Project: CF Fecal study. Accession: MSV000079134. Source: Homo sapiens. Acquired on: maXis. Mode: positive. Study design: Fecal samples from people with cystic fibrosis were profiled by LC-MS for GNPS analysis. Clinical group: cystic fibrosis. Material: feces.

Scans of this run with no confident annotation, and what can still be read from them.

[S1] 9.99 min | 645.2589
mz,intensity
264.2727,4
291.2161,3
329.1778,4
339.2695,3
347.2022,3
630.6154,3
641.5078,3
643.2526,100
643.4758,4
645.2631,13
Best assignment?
Ion formula probably C33H42ClN2O9+. Much of the strong signal is not assigned to this ion.

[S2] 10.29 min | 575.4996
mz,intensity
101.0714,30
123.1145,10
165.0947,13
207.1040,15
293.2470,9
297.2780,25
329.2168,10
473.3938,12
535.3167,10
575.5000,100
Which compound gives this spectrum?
Ion formula probably C35H68NaO4+. This scan alone may not settle the call.

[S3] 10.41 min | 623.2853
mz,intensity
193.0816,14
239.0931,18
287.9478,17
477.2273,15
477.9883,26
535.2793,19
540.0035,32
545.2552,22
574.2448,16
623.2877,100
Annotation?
Ion formula probably C36H39N4O6+.

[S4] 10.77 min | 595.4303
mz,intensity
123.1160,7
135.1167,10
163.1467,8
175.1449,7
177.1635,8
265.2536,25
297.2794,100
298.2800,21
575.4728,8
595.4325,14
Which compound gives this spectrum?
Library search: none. Formula: undetermined. Low-mass fragments fit 135.1167 C10H15+, 123.1160 C9H15+.

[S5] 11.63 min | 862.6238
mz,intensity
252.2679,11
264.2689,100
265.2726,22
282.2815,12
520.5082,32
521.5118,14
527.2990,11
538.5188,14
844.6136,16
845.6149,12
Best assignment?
Likely the lipid Hex2Cer 34:1;O2 (C46H87NO13, [M+H]+). This scan alone may not settle the call.
Peak assignments: 844.6136 C46H86NO12+ (loss of H2O); 538.5188 C34H68NO3+; 520.5082 C34H66NO2+; 264.2689 C18H34N+; 252.2679 C17H34N+

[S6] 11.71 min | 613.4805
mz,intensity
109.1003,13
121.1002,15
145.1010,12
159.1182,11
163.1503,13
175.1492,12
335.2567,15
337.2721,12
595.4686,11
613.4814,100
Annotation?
Likely formula C39H64O5 ([M+H]+, ion C39H65O5+).

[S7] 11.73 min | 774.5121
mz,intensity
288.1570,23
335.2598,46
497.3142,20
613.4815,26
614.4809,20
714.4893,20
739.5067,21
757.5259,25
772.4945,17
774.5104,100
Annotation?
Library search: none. Formula: undetermined. Losses from the precursor: C2H4O2 to 714.4893.

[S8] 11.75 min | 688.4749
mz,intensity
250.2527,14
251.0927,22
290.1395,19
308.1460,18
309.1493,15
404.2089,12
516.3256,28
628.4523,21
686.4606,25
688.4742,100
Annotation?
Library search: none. Formula: undetermined. Losses from the precursor: C2H4O2 to 628.4523.
